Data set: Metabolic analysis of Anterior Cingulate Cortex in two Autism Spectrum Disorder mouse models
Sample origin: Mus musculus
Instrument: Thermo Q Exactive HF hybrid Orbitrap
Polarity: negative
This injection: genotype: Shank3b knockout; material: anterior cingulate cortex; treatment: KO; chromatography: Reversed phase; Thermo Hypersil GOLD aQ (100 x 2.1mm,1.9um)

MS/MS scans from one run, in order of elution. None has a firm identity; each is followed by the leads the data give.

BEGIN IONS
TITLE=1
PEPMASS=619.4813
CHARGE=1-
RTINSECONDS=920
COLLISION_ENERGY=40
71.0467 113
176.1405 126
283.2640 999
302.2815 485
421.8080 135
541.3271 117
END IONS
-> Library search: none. Candidate ion formulas, none certain: C35H63N4O5- 0.08.

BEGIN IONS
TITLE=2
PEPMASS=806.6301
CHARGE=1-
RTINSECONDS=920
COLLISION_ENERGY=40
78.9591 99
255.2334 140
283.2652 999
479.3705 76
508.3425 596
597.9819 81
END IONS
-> Best ion formula, uncertain: C44H89NO9P-. Class: Glycerophospholipids. Estimated probability 0.84.
Assigned peaks: 508.3425 C25H51NO7P-; 283.2652 C18H35O2-; 255.2334 C16H31O2-; 78.9591 O3P-

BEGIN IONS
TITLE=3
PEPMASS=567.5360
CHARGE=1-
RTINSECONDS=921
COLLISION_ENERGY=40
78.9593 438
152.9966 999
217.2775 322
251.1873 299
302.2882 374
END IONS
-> Best ion formula, uncertain: C36H71O4-. This scan alone may not settle the call. Much of the strong signal is not assigned to this ion.

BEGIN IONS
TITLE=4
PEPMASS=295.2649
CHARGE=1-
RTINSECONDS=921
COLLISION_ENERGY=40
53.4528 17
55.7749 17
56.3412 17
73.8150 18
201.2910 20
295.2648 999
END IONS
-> Best ion formula, uncertain: C19H35O2-. This scan alone may not settle the call.

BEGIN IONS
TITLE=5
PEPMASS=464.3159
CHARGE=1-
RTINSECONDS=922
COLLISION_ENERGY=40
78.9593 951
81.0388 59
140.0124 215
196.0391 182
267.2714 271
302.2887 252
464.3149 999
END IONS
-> C23H47NO6P-; most likely C23H48NO6P as [M-H]-. No structure assigned. Class: Glycerophospholipids. Estimated probability 0.98.
Assigned peaks: 464.3149 C23H47NO6P- precursor; 196.0391 C5H11NO5P-; 140.0124 C2H7NO4P-; 78.9593 O3P-

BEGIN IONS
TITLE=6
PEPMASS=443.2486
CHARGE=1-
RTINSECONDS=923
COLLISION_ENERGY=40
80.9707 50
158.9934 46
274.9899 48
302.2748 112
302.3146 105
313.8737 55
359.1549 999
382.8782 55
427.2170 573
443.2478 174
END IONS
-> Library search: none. Candidate ion formulas, none certain: C26H36ClN2O2- 0.69; C23H39O6S- 0.28. Top candidate: [M-H]- of C26H37ClN2O2. Assuming C26H36ClN2O2-: main product ions: 427.2170 C25H32ClN2O2-, 359.1549 C20H24ClN2O2-.

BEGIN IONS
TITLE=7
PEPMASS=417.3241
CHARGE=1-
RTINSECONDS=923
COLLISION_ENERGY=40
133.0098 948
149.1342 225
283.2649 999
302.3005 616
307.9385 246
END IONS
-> Best ion formula, uncertain: C23H45O6-. This scan alone may not settle the call.

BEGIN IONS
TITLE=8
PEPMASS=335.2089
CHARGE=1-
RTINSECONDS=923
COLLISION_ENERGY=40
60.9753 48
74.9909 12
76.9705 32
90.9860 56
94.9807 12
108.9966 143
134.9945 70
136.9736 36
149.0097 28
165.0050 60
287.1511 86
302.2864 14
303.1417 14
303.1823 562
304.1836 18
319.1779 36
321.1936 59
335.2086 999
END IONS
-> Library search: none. Candidate ion formulas, none certain: C16H31O7- 0.87. Top candidate: [M-H]- of C16H32O7. Assuming C16H31O7-: assigned ions: 321.1936 C15H29O7-, 319.1779 C15H27O7-, 303.1823 C15H27O6-, 287.1511 C14H23O6-, 165.0050 C4H5O7-, 149.0097 C4H5O6-, 136.9736 C2HO7-, 134.9945 C3H3O6-. Precursor loses CH4O to 303.1823.

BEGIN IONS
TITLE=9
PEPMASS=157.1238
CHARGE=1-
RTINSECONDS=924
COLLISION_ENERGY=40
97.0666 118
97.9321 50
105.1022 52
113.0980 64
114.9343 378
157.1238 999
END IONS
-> C9H17O2-; most likely C9H18O2 as [M-H]-. No structure assigned.

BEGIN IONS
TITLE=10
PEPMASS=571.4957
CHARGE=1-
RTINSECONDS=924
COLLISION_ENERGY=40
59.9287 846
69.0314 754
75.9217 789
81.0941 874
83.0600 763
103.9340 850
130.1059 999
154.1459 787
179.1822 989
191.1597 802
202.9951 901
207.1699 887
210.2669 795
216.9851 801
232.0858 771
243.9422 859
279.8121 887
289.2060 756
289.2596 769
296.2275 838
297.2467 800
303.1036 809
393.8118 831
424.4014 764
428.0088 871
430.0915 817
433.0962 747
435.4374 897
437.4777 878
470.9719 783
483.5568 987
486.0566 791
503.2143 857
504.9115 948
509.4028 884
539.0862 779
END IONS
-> Best ion formula, uncertain: C34H67O6-. This scan alone may not settle the call. Much of the strong signal is not assigned to this ion.

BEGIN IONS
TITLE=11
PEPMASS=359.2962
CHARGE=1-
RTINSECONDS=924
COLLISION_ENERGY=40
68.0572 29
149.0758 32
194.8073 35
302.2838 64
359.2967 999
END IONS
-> Best ion formula, uncertain: C24H39O2-.

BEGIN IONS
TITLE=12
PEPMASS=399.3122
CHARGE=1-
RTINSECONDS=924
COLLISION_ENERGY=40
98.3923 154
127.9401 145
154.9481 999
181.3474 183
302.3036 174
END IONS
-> Best ion formula, uncertain: C23H43O5-. Another ion of the same compound would help confirm this. Much of the strong signal is not assigned to this ion.

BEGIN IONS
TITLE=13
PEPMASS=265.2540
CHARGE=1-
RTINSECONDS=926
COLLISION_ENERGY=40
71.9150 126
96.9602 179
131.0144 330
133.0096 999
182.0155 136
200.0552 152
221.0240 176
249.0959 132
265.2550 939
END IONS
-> Best ion formula, uncertain: C18H33O-. Another ion of the same compound would help confirm this. Much of the strong signal is not assigned to this ion. The spectrum may be mixed.

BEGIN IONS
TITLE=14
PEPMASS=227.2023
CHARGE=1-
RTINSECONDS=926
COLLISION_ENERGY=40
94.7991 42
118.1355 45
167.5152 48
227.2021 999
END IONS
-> Best ion formula, uncertain: C14H27O2-. This scan alone may not settle the call.

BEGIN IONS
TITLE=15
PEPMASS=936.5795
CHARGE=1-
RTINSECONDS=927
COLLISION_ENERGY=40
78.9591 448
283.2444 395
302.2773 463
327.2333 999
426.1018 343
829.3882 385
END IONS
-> Probably PS 48:11, C54H84NO10P, as [M-H]-. Estimated probability 0.81.
Assigned peaks: 327.2333 C22H31O2-; 283.2444 C21H31-; 78.9591 O3P-
